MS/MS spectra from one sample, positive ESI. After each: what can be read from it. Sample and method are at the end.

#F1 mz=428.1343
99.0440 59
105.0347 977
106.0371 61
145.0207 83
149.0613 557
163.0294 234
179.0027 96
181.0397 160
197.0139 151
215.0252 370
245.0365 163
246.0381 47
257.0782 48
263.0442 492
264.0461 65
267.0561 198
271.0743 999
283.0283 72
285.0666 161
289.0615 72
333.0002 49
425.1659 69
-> No annotation. It comes off at 6.2 min.

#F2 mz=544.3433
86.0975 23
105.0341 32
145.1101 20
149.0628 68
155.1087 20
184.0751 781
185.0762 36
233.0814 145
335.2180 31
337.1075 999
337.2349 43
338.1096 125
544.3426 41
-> Best ion formula, uncertain: C28H51NO7P+. Much of the strong signal is not assigned to this ion. It comes off at 6.3 min.

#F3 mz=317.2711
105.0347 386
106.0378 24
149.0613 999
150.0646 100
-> Likely formula C18H36O4 ([M+H]+, ion C18H37O4+). Much of the strong signal is not assigned to this ion. It comes off at 6.3 min.

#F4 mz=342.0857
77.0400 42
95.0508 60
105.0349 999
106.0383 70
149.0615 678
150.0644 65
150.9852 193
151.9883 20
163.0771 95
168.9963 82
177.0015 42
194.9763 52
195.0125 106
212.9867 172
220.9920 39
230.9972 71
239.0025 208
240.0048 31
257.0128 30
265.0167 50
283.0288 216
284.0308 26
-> Unassigned. It comes off at 6.0 min.

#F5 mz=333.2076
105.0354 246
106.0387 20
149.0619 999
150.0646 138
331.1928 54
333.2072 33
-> The ion is C18H30NaO4+. Another ion of the same compound would help confirm this. Much of the strong signal is not assigned to this ion. It comes off at 6.0 min.

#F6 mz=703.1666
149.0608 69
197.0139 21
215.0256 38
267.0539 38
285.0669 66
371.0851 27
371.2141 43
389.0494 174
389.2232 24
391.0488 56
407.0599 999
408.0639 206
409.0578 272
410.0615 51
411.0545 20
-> Tentative formulas, best first: C28H35N2O17S+ 0.16. It comes off at 6.2 min.

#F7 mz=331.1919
105.0349 250 C7H5O+
106.0372 23
119.0506 41 C8H7O+
149.0611 999 C9H9O2+ loss of C9H19NaO2
150.0634 105
163.0768 58 C10H11O2+ loss of C8H17NaO2
197.0151 27
331.1936 27
-> Tentatively 2-(2-heptoxyethoxy)ethyl benzoate, CCCCCCCOCCOCCOC(=O)c1ccccc1 (C18H28O4, [M+Na]+). (p = 0.58). It comes off at 6.4 min.
Structure candidates for C18H28O4 [M+Na]+, most likely first: 2-(2-heptoxyethoxy)ethyl benzoate, CCCCCCCOCCOCCOC(=O)c1ccccc1, p=58%; other, p=42%

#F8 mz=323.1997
109.0045 111 C2H6O3P+
137.0007 999 C3H6O4P+ loss of C12H26O
138.0032 30
155.0099 130 C3H8O5P+ loss of C12H24
211.0759 40 C7H16O5P+ loss of C8H16
215.0228 21
-> [M+H]+ of C15H31O5P, probably butyl 3-dibutoxyphosphorylpropanoate, CCCCOC(=O)CCP(=O)(OCCCC)OCCCC. Class: Organic phosphonic acids and derivatives. (p = 0.72). It comes off at 6.5 min.
Structure candidates for C15H31O5P [M+H]+, most likely first: butyl 3-dibutoxyphosphorylpropanoate, CCCCOC(=O)CCP(=O)(OCCCC)OCCCC, p=72%; other, p=28%

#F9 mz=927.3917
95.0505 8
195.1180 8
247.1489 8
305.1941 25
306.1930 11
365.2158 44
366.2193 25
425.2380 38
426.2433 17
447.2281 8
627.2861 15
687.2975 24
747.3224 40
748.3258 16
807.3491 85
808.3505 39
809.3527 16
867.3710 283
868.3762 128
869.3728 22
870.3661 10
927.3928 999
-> Losses from the precursor: C2H4O2 to 867.3710, C6H12O6 to 747.3224. It comes off at 5.9 min.

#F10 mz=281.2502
69.0716 257 C5H9+
79.0561 131 C6H7+
81.0711 635 C6H9+
83.0871 308 C6H11+ loss of C12H22O2
91.0553 243 C7H7+ loss of C11H26O2
93.0703 299 C7H9+ loss of C11H24O2
95.0870 999 C7H11+ loss of C11H22O2
97.1021 255 C7H13+ loss of C11H20O2
105.0346 444
105.0707 373 C8H9+ loss of C10H24O2
107.0874 314 C8H11+ loss of C10H22O2
109.1028 540 C8H13+ loss of C10H20O2
119.0871 258 C9H11+ loss of C9H22O2
121.1025 253 C9H13+ loss of C9H20O2
123.1169 136 C9H15+ loss of C9H18O2
133.1009 220 C10H13+ loss of C8H20O2
135.1182 181 C10H15+ loss of C8H18O2
147.1192 411
150.9856 104
161.1355 174
197.0139 293
215.0240 343
-> Best ion formula, uncertain: C18H33O2+. This scan alone may not settle the call. (p = 0.70). It comes off at 6.1 min.

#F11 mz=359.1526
95.0510 27
105.0348 407 C7H5O+ benzoyl
106.0379 26
149.0611 999 C9H9O2+ (*CCOC(=O)c1ccccc1)
150.0655 75
163.0763 104 C10H11O2+ loss of C10H12O4
215.0264 24
-> [M+H]+ of C20H22O6, probably Triethylene glycol dibenzoate, O=C(OCCOCCOCCOC(=O)c1ccccc1)c1ccccc1. (p = 0.89). It comes off at 6.1 min.
Structure candidates for C20H22O6 [M+H]+, most likely first: Triethylene glycol dibenzoate, O=C(OCCOCCOCCOC(=O)c1ccccc1)c1ccccc1, p=89%; other, p=11%

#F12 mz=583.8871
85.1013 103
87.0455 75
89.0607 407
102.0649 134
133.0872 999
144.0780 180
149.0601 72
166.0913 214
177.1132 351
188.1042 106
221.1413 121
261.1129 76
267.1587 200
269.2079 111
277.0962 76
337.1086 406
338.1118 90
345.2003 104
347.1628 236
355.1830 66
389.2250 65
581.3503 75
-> By mass alone: 89.0607 C4H9O2+, 87.0455 C4H7O2+, 85.1013 C6H13+. It comes off at 6.6 min.

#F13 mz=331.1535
105.0343 338 C7H5O+
149.0609 999 C9H9O2+ loss of C10H14O3
150.0637 113
215.0238 21
-> Best ion formula, uncertain: C19H23O5+. The call may need more than this one scan. (p = 0.70). It comes off at 6.5 min.

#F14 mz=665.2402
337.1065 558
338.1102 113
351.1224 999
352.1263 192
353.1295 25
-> Tentative formulas, best first: C39H37O10+ 0.21. It comes off at 6.4 min.

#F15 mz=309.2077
81.0339 32
95.0506 21
99.0812 21
105.0336 33
109.1036 24
123.0448 145 C7H7O2+ loss of C11H22O2
149.0599 22
151.0791 28
179.1070 58 C11H15O2+ loss of C7H14O2
180.1149 27
193.1237 999 C12H17O2+ loss of C6H12O2
194.1259 115
215.0213 25
-> Likely formula C18H28O4 ([M+H]+, ion C18H29O4+). (p = 0.81). It comes off at 6.4 min.

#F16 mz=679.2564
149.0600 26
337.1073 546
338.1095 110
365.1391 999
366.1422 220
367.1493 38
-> Best ion formula, uncertain: C38H40NaO10+. Another ion of the same compound would help confirm this. (p = 0.73). It comes off at 6.2 min.

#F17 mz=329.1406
91.0543 48 C7H7+
105.0343 309 C7H5O+
119.0504 412 C8H7O+
120.0537 41
149.0609 999 C9H9O2+ loss of C10H12O3
150.0645 51
163.0767 585 C10H11O2+ loss of C9H10O3
164.0806 58
-> Tentatively 2-(2-benzoyloxyethoxy)ethyl 4-methylbenzoate, Cc1ccc(C(=O)OCCOCCOC(=O)c2ccccc2)cc1 (C19H20O5, [M+H]+). Class: Benzene and substituted derivatives. (p = 0.62). It comes off at 6.4 min.
Structure candidates for C19H20O5 [M+H]+, most likely first: 2-(2-benzoyloxyethoxy)ethyl 4-methylbenzoate, Cc1ccc(C(=O)OCCOCCOC(=O)c2ccccc2)cc1, p=62%; other, p=38%

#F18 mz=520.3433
86.0975 22
105.0338 20
125.0011 33
149.0614 112 C9H9O2+
184.0752 999
185.0783 56
-> Likely formula C26H50NO7P ([M+H]+, ion C26H51NO7P+). Class: Glycerophospholipids. (p = 0.90). It comes off at 6.2 min.

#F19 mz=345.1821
95.0500 23
105.0344 999 C7H5O+
106.0382 67
119.0519 22
125.0993 22
149.0605 37
163.0370 31
163.0763 812 C10H11O2+ loss of C5H20NaO3P
164.0786 104
197.0152 20
215.0260 23
233.0623 49
289.1184 190 C11H23NaO5P+ loss of C4H8
290.1264 30
345.1820 403 precursor
-> Likely formula C15H31O5P ([M+Na]+, ion C15H31NaO5P+). Class: Organic phosphonic acids and derivatives. This scan alone may not settle the call. (p = 0.72). It comes off at 6.5 min.
Structure candidates for C15H31O5P [M+Na]+, most likely first: butyl 3-dibutoxyphosphorylpropanoate, CCCCOC(=O)CCP(=O)(OCCCC)OCCCC, p=33%; butyl 2-dibutoxyphosphorylpropanoate, CCCCOC(=O)C(C)P(=O)(OCCCC)OCCCC, p=5%; other, p=62%

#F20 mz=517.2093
105.0338 126 C7H5O+
113.0613 23
149.0609 999 C9H9O2+
150.0645 114
193.0874 55 C11H13O3+
233.0792 46 C13H13O4+
-> Best ion formula, uncertain: C27H33O10+. Class: Benzene and substituted derivatives. (p = 0.90). It comes off at 6.5 min.

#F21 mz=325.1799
98.9854 407 H4O4P+
105.0317 68
107.0851 37
109.0054 47 C2H6O3P+
110.9845 261 CH4O4P+
116.9969 55
129.0050 47
137.0014 625 C3H6O4P+ loss of C11H24O2
138.9804 714 C2H4O5P+ loss of C12H26O
155.0119 119
156.9235 39
156.9906 999 C2H6O6P+ loss of C12H24
157.9942 41
179.0013 48
197.0106 139
213.0556 122
215.0245 150
323.1880 37
-> Likely formula C14H29O6P ([M+H]+, ion C14H30O6P+). (p = 0.76). It comes off at 6.6 min.
Structure candidates for C14H29O6P [M+H]+, most likely first: CCCCOC(=O)COP(=O)(OCCCC)OCCCC (in silico), p=10%; other, p=90%

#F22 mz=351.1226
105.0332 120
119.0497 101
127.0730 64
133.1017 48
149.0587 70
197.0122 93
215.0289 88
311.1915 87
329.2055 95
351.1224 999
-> The ion is C21H19O5+. This scan alone may not settle the call. It comes off at 6.4 min.

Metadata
Species: Homo sapiens
MS platform: maXis
Preparation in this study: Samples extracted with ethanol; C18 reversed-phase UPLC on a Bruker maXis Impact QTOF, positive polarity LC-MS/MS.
Material: oral cavity swab
Method: C18 RP-UPLC maXis Impact positive mode
Clinical group: healthy late preterm infant
